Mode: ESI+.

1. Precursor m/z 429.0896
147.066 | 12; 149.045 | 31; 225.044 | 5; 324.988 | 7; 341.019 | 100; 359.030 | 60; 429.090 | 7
Likely siloxane background ion. Confidence 0.95. Elutes at 975 s.

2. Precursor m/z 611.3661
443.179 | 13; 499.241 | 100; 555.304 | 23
Ion formula probably C40H52O3P+. Class: Benzene and substituted derivatives. Confidence 0.66. Elutes at 977 s.
Candidates for C40H51O3P [M+H]+, with the chance of each: 10% CC(C)(C)c1ccc(OP(Oc2ccc(-c3ccccc3)cc2)Oc2ccc(C(C)(C)C)cc2C(C)(C)C)c(C(C)(C)C)c1 (in silico); 90% other
Peaks: m/z 443.179 C28H28O3P+; m/z 499.241 C32H36O3P+; m/z 555.304 C36H44O3P+

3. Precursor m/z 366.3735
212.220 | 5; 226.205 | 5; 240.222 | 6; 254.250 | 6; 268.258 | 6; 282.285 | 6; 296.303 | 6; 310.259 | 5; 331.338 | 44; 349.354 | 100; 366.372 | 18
Ion formula probably C24H48NO+. Much of the strong signal is not assigned to this ion. Elutes at 986 s.

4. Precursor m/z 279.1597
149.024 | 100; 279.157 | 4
Ion C16H23O4+, likely [M+H]+ of C16H22O4; structure open. Class: Benzene and substituted derivatives. Confidence 0.85. Elutes at 993 s.
Candidates for C16H22O4 [M+H]+, with the chance of each: 35% Dibutyl phthalate, CCCCOC(=O)c1ccccc1C(=O)OCCCC; 7% Diisobutyl phthalate, CC(C)COC(=O)c1ccccc1C(=O)OCC(C)C; 6% Octyl hydrogen phthalate, CCCCCCCCOC(=O)c1ccccc1C(=O)O; 52% other
Peaks: m/z 149.024 C8H5O3+; m/z 279.157 C16H23O4+ (precursor)

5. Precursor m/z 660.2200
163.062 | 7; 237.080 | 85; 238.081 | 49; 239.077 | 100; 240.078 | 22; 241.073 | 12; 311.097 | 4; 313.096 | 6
Formula candidates: C34H34N3O11+ (84% of fragment height). Elutes at 998 s.

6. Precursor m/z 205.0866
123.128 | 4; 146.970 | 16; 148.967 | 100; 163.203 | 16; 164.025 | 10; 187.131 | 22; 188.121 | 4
Ion formula probably C12H13O3+. This scan alone may not settle the call. Much of the strong signal is not assigned to this ion. Elutes at 1000 s.

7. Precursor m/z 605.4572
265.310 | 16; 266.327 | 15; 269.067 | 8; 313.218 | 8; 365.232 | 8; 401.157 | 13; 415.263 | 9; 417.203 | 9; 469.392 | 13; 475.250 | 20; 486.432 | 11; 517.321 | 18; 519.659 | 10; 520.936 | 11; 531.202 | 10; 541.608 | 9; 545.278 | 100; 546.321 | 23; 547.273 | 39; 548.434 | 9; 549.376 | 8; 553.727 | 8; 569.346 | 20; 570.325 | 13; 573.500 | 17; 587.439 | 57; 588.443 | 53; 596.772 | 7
Ion formula probably C32H65N2O6S+. Another ion of the same compound would help confirm this. Elutes at 1003 s.

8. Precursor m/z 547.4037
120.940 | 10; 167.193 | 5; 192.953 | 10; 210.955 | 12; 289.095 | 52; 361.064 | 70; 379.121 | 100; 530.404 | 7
Ion formula probably C30H59O6S+. This scan alone may not settle the call. Much of the strong signal is not assigned to this ion. Elutes at 1009 s.

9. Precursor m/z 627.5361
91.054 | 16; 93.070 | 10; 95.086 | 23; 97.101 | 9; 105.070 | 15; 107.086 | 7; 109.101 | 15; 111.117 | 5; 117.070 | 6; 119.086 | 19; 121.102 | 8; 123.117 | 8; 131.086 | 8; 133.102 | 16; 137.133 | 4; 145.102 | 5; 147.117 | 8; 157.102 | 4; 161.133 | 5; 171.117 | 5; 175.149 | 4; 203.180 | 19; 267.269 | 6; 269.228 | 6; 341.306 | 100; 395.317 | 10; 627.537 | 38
Ion formula probably C41H71O4+. Elutes at 1009 s.
Peaks: m/z 91.054 C7H7+; m/z 93.070 C7H9+; m/z 95.086 C7H11+; m/z 97.101 C7H13+; m/z 105.070 C8H9+; m/z 107.086 C8H11+; m/z 109.101 C8H13+; m/z 111.117 C8H15+; m/z 117.070 C9H9+; m/z 119.086 C9H11+; m/z 121.102 C9H13+; m/z 123.117 C9H15+; m/z 131.086 C10H11+; m/z 133.102 C10H13+; m/z 137.133 C10H17+; m/z 145.102 C11H13+; m/z 147.117 C11H15+; m/z 157.102 C12H13+; m/z 161.133 C12H17+; m/z 171.117 C13H15+; m/z 175.149 C13H19+; m/z 203.180 C15H23+; m/z 267.269 C18H35O+; m/z 269.228 C20H29+; m/z 341.306 C21H41O3+; m/z 395.317 C24H43O4+; m/z 627.537 C41H71O4+ (precursor)

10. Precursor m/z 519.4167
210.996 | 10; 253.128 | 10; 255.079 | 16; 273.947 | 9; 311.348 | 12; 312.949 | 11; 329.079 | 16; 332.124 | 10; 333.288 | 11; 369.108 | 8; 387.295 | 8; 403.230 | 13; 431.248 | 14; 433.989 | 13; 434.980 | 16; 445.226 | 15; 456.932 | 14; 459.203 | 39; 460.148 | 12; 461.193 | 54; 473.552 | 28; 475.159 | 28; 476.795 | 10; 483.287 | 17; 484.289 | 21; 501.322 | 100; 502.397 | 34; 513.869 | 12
Ion formula probably C31H55N2O4+. This scan alone may not settle the call. Elutes at 1011 s.

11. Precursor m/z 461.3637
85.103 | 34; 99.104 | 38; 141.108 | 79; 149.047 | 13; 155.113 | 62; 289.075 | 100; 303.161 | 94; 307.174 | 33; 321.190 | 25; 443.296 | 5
Ion formula probably C29H49O4+. This scan alone may not settle the call. Much of the strong signal is not assigned to this ion. Elutes at 1014 s.

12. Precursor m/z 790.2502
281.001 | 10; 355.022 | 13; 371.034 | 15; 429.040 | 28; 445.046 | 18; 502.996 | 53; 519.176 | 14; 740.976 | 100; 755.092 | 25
Likely siloxane background ion. This scan alone may not settle the call. Confidence 0.93. Elutes at 1020 s.

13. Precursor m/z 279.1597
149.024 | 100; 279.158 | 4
Ion C16H23O4+, likely [M+H]+ of C16H22O4; structure open. Confidence 0.80. Elutes at 1024 s.
Candidates for C16H22O4 [M+H]+, with the chance of each: 30% Dibutyl phthalate, CCCCOC(=O)c1ccccc1C(=O)OCCCC; 5% Octyl hydrogen phthalate, CCCCCCCCOC(=O)c1ccccc1C(=O)O; 5% Diisobutyl phthalate, CC(C)COC(=O)c1ccccc1C(=O)OCC(C)C; 60% other
Peaks: m/z 149.024 C8H5O3+; m/z 279.158 C16H23O4+ (precursor)

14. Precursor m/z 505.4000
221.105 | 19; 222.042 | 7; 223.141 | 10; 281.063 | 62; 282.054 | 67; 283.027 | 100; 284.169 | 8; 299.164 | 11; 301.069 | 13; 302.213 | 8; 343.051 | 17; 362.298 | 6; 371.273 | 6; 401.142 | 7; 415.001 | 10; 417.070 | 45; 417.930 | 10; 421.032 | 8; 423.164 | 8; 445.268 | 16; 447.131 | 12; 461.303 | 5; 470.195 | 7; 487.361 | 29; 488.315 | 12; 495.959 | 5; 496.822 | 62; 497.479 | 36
Ion formula probably C30H53N2O4+. This scan alone may not settle the call. Much of the strong signal is not assigned to this ion. Elutes at 1025 s.

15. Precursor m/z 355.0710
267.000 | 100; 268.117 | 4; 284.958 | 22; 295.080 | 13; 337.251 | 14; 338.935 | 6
Likely siloxane background ion. This scan alone may not settle the call. Confidence 0.93. Elutes at 1027 s.

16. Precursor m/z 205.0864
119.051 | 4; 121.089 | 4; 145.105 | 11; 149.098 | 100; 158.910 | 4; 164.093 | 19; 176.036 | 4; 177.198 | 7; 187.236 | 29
Ion formula C12H13O3+; adduct and structure open. This scan alone may not settle the call. Much of the strong signal is not assigned to this ion. Elutes at 1031 s.

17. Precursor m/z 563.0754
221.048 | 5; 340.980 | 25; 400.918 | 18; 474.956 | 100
Likely siloxane background ion. This scan alone may not settle the call. Confidence 0.93. Elutes at 1035 s.

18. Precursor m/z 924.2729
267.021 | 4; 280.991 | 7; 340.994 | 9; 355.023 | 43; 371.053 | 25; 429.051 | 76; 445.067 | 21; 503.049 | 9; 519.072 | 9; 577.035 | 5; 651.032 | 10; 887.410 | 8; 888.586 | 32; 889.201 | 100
Likely siloxane background ion. This scan alone may not settle the call. Confidence 0.93. Elutes at 1044 s.

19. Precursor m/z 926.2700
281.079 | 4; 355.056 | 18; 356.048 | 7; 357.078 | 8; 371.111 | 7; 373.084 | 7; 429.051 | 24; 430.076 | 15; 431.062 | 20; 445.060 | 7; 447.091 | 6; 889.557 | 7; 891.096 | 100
Likely siloxane background ion. This scan alone may not settle the call. Confidence 0.93. Elutes at 1044 s.

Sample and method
MS platform: LTQ Velos ETD
Run type: pooled QC
Method: lipidomics LC-MS/MS positive mode
Project: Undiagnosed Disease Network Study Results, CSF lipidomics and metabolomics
